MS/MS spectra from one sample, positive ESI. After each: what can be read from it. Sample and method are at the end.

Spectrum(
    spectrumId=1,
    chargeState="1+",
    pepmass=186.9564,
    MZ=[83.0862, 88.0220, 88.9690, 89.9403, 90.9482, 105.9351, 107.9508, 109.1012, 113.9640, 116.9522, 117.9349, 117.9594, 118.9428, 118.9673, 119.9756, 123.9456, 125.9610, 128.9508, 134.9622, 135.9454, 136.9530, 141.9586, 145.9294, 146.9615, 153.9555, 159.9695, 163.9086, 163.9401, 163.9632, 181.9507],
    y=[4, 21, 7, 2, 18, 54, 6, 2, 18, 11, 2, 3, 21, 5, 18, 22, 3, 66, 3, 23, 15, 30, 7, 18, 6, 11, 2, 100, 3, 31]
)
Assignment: Reads as inorganic or metal-containing ion. Estimated probability 0.80. Elutes at 47 s.

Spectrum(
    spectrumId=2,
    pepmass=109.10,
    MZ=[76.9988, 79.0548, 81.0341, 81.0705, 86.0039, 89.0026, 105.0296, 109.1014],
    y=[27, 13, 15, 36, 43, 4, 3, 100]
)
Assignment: Small ions: 81.0705 C6H9+, 79.0548 C6H7+. No confident formula. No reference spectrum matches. Elutes at 83 s.

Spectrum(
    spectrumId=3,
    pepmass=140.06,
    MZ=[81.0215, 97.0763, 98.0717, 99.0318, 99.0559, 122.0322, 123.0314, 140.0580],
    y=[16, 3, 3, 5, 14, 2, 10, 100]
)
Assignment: Small ions: 99.0559 C4H7N2O+. No confident formula. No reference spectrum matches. Elutes at 7 s.

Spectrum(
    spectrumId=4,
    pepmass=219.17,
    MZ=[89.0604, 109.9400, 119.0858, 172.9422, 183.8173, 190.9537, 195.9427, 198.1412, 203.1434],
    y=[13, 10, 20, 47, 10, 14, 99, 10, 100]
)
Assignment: Small ions: 89.0604 C4H9O2+. No confident formula. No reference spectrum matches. Elutes at 88 s.

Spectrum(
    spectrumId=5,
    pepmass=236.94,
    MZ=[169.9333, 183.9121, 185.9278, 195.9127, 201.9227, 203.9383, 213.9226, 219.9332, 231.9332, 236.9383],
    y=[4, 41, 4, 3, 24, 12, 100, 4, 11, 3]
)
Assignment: Reads as inorganic or metal-containing ion. Estimated probability 0.80. Elutes at 17 s.

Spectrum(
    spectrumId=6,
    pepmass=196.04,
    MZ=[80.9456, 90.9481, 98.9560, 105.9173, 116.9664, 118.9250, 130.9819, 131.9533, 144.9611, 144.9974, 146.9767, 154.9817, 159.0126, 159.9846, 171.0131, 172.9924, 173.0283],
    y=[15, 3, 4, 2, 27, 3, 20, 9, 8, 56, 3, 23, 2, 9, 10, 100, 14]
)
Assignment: Reads as inorganic or metal-containing ion. Estimated probability 0.65. Elutes at 40 s.

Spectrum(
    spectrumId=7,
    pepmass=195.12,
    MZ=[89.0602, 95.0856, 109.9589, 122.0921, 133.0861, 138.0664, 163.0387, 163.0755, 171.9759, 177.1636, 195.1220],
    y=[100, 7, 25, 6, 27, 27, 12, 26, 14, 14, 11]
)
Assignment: Small ions: 95.0856 C7H11+. No confident formula. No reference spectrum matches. Elutes at 58 s.

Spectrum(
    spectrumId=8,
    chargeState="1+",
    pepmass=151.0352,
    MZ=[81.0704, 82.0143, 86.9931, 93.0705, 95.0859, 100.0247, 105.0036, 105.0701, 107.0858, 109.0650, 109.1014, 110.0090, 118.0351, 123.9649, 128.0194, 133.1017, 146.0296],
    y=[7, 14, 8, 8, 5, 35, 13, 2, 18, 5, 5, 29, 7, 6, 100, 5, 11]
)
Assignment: Likely magnesium adduct ion: MgC5H7N2O2+. Estimated probability 0.79. Elutes at 40 s.

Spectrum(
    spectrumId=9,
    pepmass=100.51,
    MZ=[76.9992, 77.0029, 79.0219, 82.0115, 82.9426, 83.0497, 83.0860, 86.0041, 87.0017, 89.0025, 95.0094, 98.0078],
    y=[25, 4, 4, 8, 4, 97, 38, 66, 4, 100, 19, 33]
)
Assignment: No confident formula. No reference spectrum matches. Elutes at 51 s.

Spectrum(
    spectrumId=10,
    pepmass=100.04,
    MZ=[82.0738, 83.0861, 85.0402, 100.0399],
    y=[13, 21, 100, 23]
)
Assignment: No confident formula. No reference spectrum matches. Elutes at 4 s.

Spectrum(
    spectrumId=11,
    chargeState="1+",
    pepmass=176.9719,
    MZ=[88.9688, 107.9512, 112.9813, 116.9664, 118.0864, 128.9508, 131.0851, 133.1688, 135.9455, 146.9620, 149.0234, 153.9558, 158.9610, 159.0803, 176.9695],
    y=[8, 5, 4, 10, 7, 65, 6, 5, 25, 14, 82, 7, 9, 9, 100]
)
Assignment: Reads as inorganic or metal-containing ion. Estimated probability 0.80. Elutes at 84 s.

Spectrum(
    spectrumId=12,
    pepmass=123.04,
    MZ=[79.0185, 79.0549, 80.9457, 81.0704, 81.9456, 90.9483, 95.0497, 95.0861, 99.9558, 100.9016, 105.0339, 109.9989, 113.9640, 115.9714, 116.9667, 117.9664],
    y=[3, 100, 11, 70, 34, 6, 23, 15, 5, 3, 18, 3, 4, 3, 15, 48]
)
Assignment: No confident formula. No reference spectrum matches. Elutes at 83 s.

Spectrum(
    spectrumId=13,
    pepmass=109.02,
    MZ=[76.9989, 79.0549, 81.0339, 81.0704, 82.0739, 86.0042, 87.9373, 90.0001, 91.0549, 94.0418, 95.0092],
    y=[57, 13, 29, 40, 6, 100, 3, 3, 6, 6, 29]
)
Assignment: No confident formula. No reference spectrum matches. Elutes at 40 s.

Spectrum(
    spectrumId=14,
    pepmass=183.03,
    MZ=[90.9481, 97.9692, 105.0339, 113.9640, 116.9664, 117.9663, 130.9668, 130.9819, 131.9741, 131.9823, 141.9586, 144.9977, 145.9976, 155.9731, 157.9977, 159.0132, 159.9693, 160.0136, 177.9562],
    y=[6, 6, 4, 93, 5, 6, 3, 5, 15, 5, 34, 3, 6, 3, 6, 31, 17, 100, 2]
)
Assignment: Reads as inorganic or metal-containing ion. Estimated probability 0.65. Elutes at 38 s.

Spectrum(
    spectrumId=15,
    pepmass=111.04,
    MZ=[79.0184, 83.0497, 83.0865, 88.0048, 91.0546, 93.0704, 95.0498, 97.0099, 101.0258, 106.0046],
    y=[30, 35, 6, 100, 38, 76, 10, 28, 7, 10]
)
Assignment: No confident formula. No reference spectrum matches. Elutes at 79 s.

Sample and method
MS platform: Q Exactive
Preparation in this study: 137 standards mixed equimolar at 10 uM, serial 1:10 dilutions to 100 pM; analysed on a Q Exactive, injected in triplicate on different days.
Sample: material: mixture of 137 standard compounds; dose: 100 pM; run type: standard; method: Q Exactive
Dataset: 137 Standarts QE No Background
